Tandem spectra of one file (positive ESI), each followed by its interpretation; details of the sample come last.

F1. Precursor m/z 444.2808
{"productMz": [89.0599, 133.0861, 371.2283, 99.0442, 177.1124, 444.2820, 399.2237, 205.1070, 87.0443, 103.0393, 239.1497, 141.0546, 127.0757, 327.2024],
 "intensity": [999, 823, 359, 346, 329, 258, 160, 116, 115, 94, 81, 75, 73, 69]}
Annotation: Neutral losses: C2H7N to 399.2237. Likely formula C19H38O10 ([M+NH4]+, ion C19H42NO10+). Estimated probability 0.77. tR 4.2 min.
Possible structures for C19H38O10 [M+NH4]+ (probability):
  CCOC(=O)CCOCCOCCOCCOCCOCCOCCOCCO, p=7%
  OCCOCCOCCOCCOCCOCCOCCOCCOCC1CO1, p=4%
  none of these, p=89%

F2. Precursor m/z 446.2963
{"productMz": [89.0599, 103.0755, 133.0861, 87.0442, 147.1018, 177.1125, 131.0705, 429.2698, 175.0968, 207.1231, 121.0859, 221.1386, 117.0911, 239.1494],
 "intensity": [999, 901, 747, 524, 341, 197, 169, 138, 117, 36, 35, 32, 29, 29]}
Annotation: Neutral losses: NH3 to 429.2698. [M+NH4]+ of C19H40O10; best candidate, uncertain: nonaethylene glycol monomethyl ether, COCCOCCOCCOCCOCCOCCOCCOCCOCCO. Class: Organooxygen compounds. Estimated probability 0.52. tR 4.4 min.
Possible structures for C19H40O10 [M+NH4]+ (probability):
  nonaethylene glycol monomethyl ether, COCCOCCOCCOCCOCCOCCOCCOCCOCCO, p=52%
  none of these, p=48%

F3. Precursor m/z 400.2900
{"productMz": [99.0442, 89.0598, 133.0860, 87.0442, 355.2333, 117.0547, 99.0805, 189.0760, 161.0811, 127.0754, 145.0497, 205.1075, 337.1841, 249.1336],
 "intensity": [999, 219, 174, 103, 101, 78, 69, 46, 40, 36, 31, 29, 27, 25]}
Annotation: Likely formula C18H38O8 ([M+NH4]+, ion C18H42NO8+). Class: Organooxygen compounds. Estimated probability 0.89. tR 4.4 min.

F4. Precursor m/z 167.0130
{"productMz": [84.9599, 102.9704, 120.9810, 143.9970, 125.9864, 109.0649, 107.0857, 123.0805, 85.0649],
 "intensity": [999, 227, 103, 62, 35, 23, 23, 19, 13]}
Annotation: Likely inorganic or metal-containing ion. Estimated probability 0.80. tR 4.1 min.

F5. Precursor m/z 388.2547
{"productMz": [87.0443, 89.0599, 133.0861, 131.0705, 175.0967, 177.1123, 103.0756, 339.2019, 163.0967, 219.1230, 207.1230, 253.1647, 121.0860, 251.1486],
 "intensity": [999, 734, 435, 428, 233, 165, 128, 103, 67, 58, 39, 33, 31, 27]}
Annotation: Tentatively COC(COCCOCCOCCOCCOCCOCCO)OC or a related isomer (C16H34O9, [M+NH4]+). Class: Organooxygen compounds. Estimated probability 0.51. tR 4.2 min.
Possible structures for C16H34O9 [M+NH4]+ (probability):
  Octaethylene glycol, OCCOCCOCCOCCOCCOCCOCCOCCO, p=30%
  COC(COCCOCCOCCOCCOCCOCCO)OC, p=15%
  none of these, p=55%

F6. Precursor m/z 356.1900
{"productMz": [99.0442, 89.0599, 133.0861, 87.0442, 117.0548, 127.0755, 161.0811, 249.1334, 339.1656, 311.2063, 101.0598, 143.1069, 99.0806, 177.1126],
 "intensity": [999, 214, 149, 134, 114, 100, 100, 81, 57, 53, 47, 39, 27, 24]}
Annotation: Small ions: 127.0755 C7H11O2+, 117.0548 C5H9O3+, 99.0442 C5H7O2+, 89.0599 C4H9O2+, 87.0442 C4H7O2+. Often a marker: 89.0599 (polyethylene glycol unit); isomers are possible. Ranked ion formulas (unconfirmed): C18H30NO4S+ (score 0.47, explains 82%). tR 4.2 min.

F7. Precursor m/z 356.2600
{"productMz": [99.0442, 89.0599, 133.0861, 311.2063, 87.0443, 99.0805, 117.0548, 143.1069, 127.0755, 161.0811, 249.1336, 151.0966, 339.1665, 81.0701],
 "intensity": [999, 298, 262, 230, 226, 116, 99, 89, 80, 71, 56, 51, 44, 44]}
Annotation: Small ions: 117.0548 C5H9O3+, 99.0805 C6H11O+, 99.0442 C5H7O2+, 89.0599 C4H9O2+, 87.0443 C4H7O2+. Often a marker: 89.0599 (polyethylene glycol unit); isomers are possible. tR 4.2 min.

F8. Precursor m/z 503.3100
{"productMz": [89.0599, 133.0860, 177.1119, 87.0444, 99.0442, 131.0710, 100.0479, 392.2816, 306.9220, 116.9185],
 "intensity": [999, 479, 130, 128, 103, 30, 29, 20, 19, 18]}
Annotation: Small ions: 99.0442 C5H7O2+, 89.0599 C4H9O2+, 87.0444 C4H7O2+. Often a marker: 89.0599 (polyethylene glycol unit); isomers are possible. Ranked ion formulas (unconfirmed): C21H48N2O9P+ (score 0.19, explains 87%). tR 4.3 min.

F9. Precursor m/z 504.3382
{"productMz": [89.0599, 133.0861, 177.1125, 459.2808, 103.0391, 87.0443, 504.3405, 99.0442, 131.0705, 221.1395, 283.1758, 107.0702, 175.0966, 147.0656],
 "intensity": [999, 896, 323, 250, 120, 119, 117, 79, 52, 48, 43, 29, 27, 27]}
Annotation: Neutral losses: C2H7N to 459.2808. [M+NH4]+ of C22H46O11; best candidate, uncertain: CCOCCOCCOCCOCCOCCOCCOCCOCCOCCOCCO. Class: Organooxygen compounds. Estimated probability 0.64. tR 4.1 min.
Possible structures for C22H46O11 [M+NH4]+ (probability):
  CCOCCOCCOCCOCCOCCOCCOCCOCCOCCOCCO, p=64%
  OCCOCCOCCOCCOCCCCOCCOCCOCCOCCOCCO, p=3%
  none of these, p=33%

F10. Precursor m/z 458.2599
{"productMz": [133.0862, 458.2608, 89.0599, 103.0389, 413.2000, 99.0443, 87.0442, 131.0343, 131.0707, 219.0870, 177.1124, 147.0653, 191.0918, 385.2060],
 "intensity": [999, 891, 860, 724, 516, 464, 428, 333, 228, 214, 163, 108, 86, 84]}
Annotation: Tentative composition C19H40NO11+. Estimated probability 0.57. tR 4.4 min.

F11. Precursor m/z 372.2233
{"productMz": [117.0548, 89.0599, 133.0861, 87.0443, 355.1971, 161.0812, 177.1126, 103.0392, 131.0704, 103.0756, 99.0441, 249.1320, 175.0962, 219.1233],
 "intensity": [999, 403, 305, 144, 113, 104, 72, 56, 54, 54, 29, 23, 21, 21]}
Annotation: Neutral losses: NH3 to 355.1971. [M+NH4]+ of C15H30O9, probably COC(=O)COCCOCCOCCOCCOCCOCCO. Class: Carboxylic acids and derivatives. Estimated probability 0.73. tR 4.1 min.
Possible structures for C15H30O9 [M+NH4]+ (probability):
  COC(=O)COCCOCCOCCOCCOCCOCCO, p=73%
  O=C(O)CCOCCOCCOCCOCCOCCOCCO, p=5%
  none of these, p=22%

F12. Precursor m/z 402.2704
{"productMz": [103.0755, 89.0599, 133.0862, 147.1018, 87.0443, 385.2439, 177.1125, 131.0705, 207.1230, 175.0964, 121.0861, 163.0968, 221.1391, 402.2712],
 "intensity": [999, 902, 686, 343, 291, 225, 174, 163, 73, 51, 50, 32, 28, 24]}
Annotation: Neutral losses: NH3 to 385.2439. [M+NH4]+ of C17H36O9, probably COCCOCCOCCOCCOCCOCCOCCOCCO. Class: Organooxygen compounds. Estimated probability 0.76. tR 4.2 min.
Possible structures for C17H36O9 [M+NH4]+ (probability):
  COCCOCCOCCOCCOCCOCCOCCOCCO, p=76%
  none of these, p=24%

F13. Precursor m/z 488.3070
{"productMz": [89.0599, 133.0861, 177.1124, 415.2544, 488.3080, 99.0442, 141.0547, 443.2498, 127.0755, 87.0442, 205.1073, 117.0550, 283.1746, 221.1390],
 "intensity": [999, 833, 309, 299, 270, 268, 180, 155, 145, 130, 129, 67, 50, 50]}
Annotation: Neutral losses: C2H7N to 443.2498. Likely formula C21H42O11 ([M+NH4]+, ion C21H46NO11+). A better scan would help confirm this. Estimated probability 0.78. tR 4.5 min.
Possible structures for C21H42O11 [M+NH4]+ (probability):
  OCCOCCOCCOCCOCCOCCOCCOCCOCCOCC1CO1, p=10%
  CCOC(=O)CCOCCOCCOCCOCCOCCOCCOCCOCCO, p=7%
  none of these, p=83%

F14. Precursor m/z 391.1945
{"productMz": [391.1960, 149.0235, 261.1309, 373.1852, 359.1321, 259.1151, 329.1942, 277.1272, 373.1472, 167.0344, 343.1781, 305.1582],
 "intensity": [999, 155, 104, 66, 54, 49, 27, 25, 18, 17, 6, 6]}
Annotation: Tentative composition C16H32NaO9+. This ion alone may not settle the call. Estimated probability 0.56. tR 4.3 min.

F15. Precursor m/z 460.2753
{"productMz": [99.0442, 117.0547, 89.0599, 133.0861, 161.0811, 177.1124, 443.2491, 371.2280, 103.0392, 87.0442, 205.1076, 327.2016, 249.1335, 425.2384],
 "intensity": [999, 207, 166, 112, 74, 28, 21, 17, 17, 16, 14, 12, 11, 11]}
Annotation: Likely formula C19H38O11 ([M+NH4]+, ion C19H42NO11+). Estimated probability 0.89. tR 4.1 min.
Possible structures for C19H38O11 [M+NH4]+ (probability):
  O=C(O)CCOCCOCCOCCOCCOCCOCCOCCOCCO, p=30%
  O=C(CCOCCOCCOCCOCCOCCOCCOCCO)OCCO (in silico), p=8%
  none of these, p=62%

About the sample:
Source given for the study: environmental samples
MS platform: Q Exactive
Setting: coral reef, Moorea
Extract: solid-phase extraction (PPL)
Material: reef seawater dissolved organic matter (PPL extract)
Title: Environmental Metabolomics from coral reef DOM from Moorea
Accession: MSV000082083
